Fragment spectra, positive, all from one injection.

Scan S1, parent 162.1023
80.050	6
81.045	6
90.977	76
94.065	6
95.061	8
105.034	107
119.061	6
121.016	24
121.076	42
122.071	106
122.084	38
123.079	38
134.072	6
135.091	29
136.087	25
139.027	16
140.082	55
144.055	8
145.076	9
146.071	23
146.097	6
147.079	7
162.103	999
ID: The ion is C9H12N3+. (p = 0.96). Retention 7.1 min.
Peak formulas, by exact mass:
- 162.103: C9H12N3+ (precursor)
- 146.071: C8H8N3+ loss of CH4
- 145.076: C9H9N2+ loss of NH3
- 136.087: C7H10N3+ loss of C2H2
- 135.091: C8H11N2+ loss of HCN
- 134.072: C7H8N3+ loss of C2H4
- 123.079: C6H9N3+•
- 122.084: C7H10N2+•
- 122.071: C6H8N3+ loss of C3H4
- 121.076: C7H9N2+ loss of C2H3N
- 119.061: C7H7N2+ loss of C2H5N
- 95.061: C5H7N2+ loss of C4H5N
- 94.065: C6H8N+ loss of C3H4N2
- 81.045: C4H5N2+ loss of C5H7N
- 80.050: C5H6N+ loss of C4H6N2

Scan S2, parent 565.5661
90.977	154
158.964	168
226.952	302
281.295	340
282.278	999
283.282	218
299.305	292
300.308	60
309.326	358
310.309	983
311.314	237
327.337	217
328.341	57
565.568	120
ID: [M+H]+ of C36H72N2O2; probably N-[2-(hexadecanoylamino)ethyl]octadecanamide, CCCCCCCCCCCCCCCCCC(=O)NCCNC(=O)CCCCCCCCCCCCCCC or a near isomer. Class: Fatty Acyls. (p = 0.72). Retention 7.0 min.
Candidates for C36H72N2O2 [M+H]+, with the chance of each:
- N-[2-(hexadecanoylamino)ethyl]octadecanamide, CCCCCCCCCCCCCCCCCC(=O)NCCNC(=O)CCCCCCCCCCCCCCC, p=72%
- none of these, p=28%
Peak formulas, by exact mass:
- 565.568: C36H73N2O2+ (precursor)
- 327.337: C20H43N2O+
- 310.309: C20H40NO+
- 309.326: C20H41N2+
- 299.305: C18H39N2O+
- 282.278: C18H36NO+
- 281.295: C18H37N2+

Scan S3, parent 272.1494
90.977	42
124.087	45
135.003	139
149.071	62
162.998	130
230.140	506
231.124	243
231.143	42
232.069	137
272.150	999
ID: Neutral losses: C2H2O to 230.140. Formula candidates: C13H22NO5+ (35% of fragment height). Retention 7.2 min.

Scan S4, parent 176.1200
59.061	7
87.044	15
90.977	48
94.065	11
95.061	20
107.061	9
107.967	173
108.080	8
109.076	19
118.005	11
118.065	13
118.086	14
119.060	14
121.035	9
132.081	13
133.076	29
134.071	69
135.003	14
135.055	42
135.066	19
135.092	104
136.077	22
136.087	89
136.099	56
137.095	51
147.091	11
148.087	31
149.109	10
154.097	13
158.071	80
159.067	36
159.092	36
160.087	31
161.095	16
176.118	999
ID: Best ion formula, uncertain: C10H14N3+. (p = 0.88). Retention 7.0 min.
Peak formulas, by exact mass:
- 176.118: C10H14N3+ (precursor)
- 160.087: C9H10N3+ loss of CH4
- 159.092: C10H11N2+ loss of NH3
- 149.109: C9H13N2+ loss of HCN
- 148.087: C8H10N3+ loss of C2H4
- 147.091: C9H11N2+ loss of CH3N
- 137.095: C7H11N3+•
- 136.099: C8H12N2+•
- 136.087: C7H10N3+ loss of C3H4
- 135.092: C8H11N2+ loss of C2H3N
- 134.071: C7H8N3+ loss of C3H6
- 133.076: C8H9N2+ loss of C2H5N
- 132.081: C9H10N+ loss of CH4N2
- 119.060: C7H7N2+ loss of C3H7N
- 118.065: C8H8N+ loss of C2H6N2
- 109.076: C6H9N2+ loss of C4H5N
- 108.080: C7H10N+ loss of C3H4N2
- 107.061: C6H7N2+ loss of C4H7N
- 95.061: C5H7N2+ loss of C5H7N
- 94.065: C6H8N+ loss of C4H6N2
- 59.061: C2H7N2+

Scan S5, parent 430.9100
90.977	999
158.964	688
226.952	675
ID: Likely inorganic or metal-containing ion. (p = 0.80). Retention 7.2 min.

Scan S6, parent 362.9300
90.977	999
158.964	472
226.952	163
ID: Likely salt cluster ion: C2H9O10SNa6+. (p = 0.97). Retention 7.0 min.

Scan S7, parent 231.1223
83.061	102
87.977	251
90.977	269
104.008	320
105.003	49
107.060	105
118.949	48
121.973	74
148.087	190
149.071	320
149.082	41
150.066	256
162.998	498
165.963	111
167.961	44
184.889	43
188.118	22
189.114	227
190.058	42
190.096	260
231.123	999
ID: Best ion formula, uncertain: C12H15N4O+. A better scan would help confirm this. Retention 7.0 min.

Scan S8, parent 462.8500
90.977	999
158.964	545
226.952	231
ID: Likely salt cluster ion: C4H8O10Cl2Na6K+. (p = 0.87). Retention 7.1 min.

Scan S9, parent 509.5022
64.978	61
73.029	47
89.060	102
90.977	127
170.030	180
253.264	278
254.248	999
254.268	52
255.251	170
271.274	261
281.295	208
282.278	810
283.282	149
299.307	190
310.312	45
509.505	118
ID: [M+H]+ of C32H64N2O2; probably N-[2-(tetradecanoylamino)ethyl]hexadecanamide, CCCCCCCCCCCCCCCC(=O)NCCNC(=O)CCCCCCCCCCCCC or a near isomer. (p = 0.78). Retention 6.9 min.
Candidates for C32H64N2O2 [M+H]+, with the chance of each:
- N-[2-(tetradecanoylamino)ethyl]hexadecanamide, CCCCCCCCCCCCCCCC(=O)NCCNC(=O)CCCCCCCCCCCCC, p=78%
- none of these, p=22%
Peak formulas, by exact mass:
- 509.505: C32H65N2O2+ (precursor)
- 310.312: C20H40NO+
- 299.307: C18H39N2O+
- 282.278: C18H36NO+
- 281.295: C18H37N2+
- 271.274: C16H35N2O+
- 254.248: C16H32NO+
- 253.264: C16H33N2+
- 73.029: C3H5O2+

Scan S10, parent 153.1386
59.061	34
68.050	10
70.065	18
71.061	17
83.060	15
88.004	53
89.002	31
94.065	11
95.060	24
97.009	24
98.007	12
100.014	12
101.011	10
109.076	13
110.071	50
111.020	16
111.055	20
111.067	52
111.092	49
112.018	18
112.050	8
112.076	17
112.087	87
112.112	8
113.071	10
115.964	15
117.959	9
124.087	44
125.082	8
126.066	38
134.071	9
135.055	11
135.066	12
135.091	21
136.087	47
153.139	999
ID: Best ion formula, uncertain: C9H17N2+. A better scan would help confirm this. Retention 7.1 min.

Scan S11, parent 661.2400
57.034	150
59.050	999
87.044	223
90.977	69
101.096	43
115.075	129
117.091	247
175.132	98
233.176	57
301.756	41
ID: Low-mass fragments fit 87.044 C4H7O2+, 59.050 C3H7O+, 57.034 C3H5O+. Retention 6.9 min.

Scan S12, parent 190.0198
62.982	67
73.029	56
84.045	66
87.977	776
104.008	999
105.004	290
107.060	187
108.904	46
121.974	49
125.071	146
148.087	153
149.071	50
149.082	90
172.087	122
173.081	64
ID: Unassigned. Retention 7.1 min.

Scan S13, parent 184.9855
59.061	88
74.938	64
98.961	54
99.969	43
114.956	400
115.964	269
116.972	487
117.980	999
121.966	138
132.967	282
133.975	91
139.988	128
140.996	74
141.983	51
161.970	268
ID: Likely inorganic or metal-containing ion. (p = 0.80). Retention 7.1 min.

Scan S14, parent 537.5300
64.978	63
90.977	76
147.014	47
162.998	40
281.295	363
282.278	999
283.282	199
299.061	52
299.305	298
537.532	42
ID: [M+H]+ of C34H68N2O2; a weak lead is N-[2-(hexadecanoylamino)ethyl]hexadecanamide, CCCCCCCCCCCCCCCC(=O)NCCNC(=O)CCCCCCCCCCCCCCC or something close to it. Class: Fatty Acyls. (p = 0.66). Retention 7.0 min.
Candidates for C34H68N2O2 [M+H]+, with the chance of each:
- N-[2-(hexadecanoylamino)ethyl]hexadecanamide, CCCCCCCCCCCCCCCC(=O)NCCNC(=O)CCCCCCCCCCCCCCC, p=66%
- none of these, p=34%
Peak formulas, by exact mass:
- 537.532: C34H69N2O2+ (precursor)
- 299.305: C18H39N2O+
- 282.278: C18H36NO+
- 281.295: C18H37N2+

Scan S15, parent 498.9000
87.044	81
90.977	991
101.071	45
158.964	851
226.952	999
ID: Likely salt cluster ion: C7H3O10F6Na6+. (p = 0.96). Retention 7.2 min.

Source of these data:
Source: Homo sapiens
Acquired on: Q Exactive
Time: day 4
Extract: ethanol-water (9:1)
Material: oral cavity swab
Method: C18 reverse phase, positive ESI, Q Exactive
Keywords: SEED, untargeted metabolomics, fecal
Accession: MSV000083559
